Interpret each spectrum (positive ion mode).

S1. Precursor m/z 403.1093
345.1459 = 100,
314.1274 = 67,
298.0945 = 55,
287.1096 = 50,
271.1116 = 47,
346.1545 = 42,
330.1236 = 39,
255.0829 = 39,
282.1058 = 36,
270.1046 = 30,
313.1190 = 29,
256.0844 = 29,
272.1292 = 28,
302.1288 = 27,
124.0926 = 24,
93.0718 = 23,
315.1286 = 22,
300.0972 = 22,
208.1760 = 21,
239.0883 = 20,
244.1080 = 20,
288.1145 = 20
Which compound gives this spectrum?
[M+Na]+ of C23H21ClO3; best candidate, uncertain: Chlorotrianisene, COc1ccc(C(Cl)=C(c2ccc(OC)cc2)c2ccc(OC)cc2)cc1. Confidence 0.58. RT 6.5 min.
Ranked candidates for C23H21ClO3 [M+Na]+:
  Chlorotrianisene, COc1ccc(C(Cl)=C(c2ccc(OC)cc2)c2ccc(OC)cc2)cc1, p=58%
  not listed, p=42%
Annotated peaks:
  345.1459 C23H21O3+ (loss of ClNa)

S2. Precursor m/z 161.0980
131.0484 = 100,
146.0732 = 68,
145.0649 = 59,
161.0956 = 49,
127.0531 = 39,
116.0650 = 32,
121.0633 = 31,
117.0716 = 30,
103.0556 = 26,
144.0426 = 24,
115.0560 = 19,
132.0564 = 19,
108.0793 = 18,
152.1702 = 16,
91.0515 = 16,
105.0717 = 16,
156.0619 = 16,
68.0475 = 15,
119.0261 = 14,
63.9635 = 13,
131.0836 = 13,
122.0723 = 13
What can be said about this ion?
Composition C11H13O+; not identified further. This scan alone may not settle the call. Confidence 0.93. RT 6.0 min.
Annotated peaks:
  103.0556 C8H7+ (loss of C3H6O)
  121.0633 C8H9O+ (loss of C3H4)
  127.0531 C10H7+ (loss of CH6O)
  131.0484 C9H7O+ (loss of C2H6)
  131.0836 C10H11+ (loss of CH2O)
  145.0649 C10H9O+ (loss of CH4)
  161.0956 C11H13O+ precursor

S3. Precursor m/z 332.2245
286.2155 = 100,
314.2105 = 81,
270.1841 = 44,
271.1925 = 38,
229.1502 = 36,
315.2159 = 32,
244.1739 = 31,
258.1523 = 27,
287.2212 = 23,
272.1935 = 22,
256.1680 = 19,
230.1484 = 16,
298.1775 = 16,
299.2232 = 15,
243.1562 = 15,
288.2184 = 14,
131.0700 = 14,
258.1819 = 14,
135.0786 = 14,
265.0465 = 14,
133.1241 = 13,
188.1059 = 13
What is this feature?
Tentative composition C20H30NO3+. Confidence 0.57. RT 6.0 min.
Annotated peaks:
  131.0700 C6H11O3+
  135.0786 C9H11O+
  188.1059 C12H14NO+
  256.1680 C17H22NO+ (loss of C3H8O2)
  258.1819 C17H24NO+ (loss of C3H6O2)
  270.1841 C18H24NO+ (loss of C2H6O2)
  286.2155 C19H28NO+ (loss of CH2O2)
  298.1775 C19H24NO2+ (loss of CH6O)
  314.2105 C20H28NO2+ (loss of H2O)

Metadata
Instrument: maXis
Extract: methanol
Run type: standard
Dose: 10 µM
Study: NIH Pharmacologically Active Library
